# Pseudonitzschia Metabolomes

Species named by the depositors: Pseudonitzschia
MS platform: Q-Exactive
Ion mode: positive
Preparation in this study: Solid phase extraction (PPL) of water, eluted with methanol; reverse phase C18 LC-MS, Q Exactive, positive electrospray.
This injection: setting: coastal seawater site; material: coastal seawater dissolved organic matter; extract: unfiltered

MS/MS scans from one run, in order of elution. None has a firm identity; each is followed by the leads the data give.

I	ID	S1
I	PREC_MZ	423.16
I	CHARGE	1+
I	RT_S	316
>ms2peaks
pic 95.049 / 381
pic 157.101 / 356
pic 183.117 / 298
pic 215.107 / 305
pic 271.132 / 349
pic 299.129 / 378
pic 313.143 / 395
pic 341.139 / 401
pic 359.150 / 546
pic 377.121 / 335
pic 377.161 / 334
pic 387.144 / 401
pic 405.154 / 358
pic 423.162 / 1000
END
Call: Reads as metal adduct ion.

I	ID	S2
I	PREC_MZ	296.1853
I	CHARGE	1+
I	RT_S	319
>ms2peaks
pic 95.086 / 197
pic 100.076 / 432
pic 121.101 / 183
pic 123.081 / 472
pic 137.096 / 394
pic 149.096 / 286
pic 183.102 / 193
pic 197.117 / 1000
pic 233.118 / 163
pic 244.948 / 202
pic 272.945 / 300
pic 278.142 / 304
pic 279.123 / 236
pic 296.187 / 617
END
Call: Low-mass fragments fit 149.096 C10H13O+, 137.096 C9H13O+, 100.076 C5H10NO+. Formula: undetermined. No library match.

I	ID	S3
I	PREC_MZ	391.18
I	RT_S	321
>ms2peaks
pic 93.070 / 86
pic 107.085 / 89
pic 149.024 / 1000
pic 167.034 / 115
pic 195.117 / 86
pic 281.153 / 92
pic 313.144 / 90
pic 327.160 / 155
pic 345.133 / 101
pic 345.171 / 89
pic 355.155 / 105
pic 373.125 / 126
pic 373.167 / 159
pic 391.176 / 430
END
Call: Low-mass fragments fit 107.085 C8H11+, 93.070 C7H9+. Formula: undetermined. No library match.

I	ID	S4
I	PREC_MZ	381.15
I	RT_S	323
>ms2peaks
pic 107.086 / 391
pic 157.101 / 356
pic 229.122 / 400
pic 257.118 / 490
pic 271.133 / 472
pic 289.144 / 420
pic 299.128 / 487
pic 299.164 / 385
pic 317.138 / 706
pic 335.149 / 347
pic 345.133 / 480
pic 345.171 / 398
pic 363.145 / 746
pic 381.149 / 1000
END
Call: Probably not a sample metabolite as such: calcium adduct ion, CaC14H31NO6S+.

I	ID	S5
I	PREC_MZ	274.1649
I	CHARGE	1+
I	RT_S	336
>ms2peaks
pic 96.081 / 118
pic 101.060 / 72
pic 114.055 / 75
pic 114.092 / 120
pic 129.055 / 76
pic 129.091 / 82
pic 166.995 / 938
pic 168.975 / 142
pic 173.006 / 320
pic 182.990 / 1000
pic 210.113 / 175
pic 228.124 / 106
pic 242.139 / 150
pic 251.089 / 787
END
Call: Low-mass fragments fit 114.092 C6H12NO+, 114.055 C5H8NO2+, 96.081 C6H10N+. Formula: undetermined. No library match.

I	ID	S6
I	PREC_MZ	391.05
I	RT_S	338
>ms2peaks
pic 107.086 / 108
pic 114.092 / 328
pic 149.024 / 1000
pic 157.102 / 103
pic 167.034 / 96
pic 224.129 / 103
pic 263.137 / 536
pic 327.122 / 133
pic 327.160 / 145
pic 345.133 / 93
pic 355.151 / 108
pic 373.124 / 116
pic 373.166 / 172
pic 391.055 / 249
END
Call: Low-mass fragments fit 157.102 C12H13+, 114.092 C6H12NO+, 107.086 C8H11+. Formula: undetermined. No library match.

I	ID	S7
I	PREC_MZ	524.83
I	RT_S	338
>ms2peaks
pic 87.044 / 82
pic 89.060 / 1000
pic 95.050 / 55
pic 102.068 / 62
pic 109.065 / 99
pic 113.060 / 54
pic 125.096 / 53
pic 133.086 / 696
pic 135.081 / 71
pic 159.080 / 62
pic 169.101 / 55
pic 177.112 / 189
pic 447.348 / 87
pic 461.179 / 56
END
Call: Low-mass fragments fit 133.086 C6H13O3+, 109.065 C7H9O+, 89.060 C4H9O2+. Formula: undetermined. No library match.

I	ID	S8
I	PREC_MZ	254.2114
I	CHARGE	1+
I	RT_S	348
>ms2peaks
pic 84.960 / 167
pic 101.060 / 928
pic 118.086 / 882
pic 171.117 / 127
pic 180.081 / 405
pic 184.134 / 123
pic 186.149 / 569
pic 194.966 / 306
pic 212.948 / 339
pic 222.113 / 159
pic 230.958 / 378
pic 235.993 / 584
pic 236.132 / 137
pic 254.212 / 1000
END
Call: Low-mass fragments fit 118.086 C5H12NO2+, 101.060 C5H9O2+. Formula: undetermined. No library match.

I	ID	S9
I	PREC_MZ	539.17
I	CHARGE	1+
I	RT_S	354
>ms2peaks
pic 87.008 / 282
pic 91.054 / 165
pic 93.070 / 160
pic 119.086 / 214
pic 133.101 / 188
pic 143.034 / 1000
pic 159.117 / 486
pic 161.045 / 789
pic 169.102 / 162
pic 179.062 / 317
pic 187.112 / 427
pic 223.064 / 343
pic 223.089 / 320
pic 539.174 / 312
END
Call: Low-mass fragments fit 159.117 C12H15+, 119.086 C9H11+, 87.008 C3H3O3+. Formula: undetermined. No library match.

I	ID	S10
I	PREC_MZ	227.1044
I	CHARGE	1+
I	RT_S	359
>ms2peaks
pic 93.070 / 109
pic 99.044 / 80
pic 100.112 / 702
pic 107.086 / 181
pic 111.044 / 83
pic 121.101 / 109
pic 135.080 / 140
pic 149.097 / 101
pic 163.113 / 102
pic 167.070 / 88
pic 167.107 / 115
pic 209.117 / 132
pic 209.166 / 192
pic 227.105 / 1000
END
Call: Low-mass fragments fit 107.086 C8H11+, 100.112 C6H14N+, 93.070 C7H9+. Formula: undetermined. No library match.

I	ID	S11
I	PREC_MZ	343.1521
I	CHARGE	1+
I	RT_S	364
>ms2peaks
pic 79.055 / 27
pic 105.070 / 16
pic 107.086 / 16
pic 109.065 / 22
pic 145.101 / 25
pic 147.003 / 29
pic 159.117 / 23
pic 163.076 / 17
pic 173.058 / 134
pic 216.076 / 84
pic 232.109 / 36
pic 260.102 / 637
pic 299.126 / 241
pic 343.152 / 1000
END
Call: Formula: undetermined. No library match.

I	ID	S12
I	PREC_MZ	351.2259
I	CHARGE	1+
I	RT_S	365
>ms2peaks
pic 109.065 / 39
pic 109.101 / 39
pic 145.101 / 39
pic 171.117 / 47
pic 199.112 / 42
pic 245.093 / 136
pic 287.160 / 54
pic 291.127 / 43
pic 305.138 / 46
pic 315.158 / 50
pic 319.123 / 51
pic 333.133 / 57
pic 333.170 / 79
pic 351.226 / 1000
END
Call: Low-mass fragments fit 145.101 C11H13+, 109.101 C8H13+, 109.065 C7H9O+. Formula: undetermined. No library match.

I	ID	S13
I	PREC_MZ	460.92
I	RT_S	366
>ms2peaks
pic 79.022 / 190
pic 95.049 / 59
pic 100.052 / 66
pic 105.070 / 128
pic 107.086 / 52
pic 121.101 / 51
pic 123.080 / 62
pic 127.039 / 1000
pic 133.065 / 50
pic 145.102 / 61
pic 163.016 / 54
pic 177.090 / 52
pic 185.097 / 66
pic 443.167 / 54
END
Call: Low-mass fragments fit 145.102 C11H13+, 127.039 C6H7O3+, 105.070 C8H9+. Formula: undetermined. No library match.

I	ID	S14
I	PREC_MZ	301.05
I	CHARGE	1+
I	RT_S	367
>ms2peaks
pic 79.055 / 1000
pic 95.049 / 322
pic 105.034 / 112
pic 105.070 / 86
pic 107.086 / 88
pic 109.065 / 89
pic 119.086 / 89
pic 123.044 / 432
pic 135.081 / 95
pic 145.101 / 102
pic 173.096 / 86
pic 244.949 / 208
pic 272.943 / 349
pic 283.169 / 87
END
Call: Low-mass fragments fit 135.081 C9H11O+, 109.065 C7H9O+, 79.055 C6H7+. Formula: undetermined. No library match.

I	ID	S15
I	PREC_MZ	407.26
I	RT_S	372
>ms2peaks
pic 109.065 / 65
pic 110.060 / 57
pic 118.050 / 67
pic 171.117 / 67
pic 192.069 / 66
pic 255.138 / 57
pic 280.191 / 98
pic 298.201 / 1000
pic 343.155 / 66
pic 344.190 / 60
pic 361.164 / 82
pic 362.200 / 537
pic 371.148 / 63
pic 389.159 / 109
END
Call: Low-mass fragments fit 171.117 C13H15+, 118.050 C4H8NO3+, 109.065 C7H9O+. Formula: undetermined. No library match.
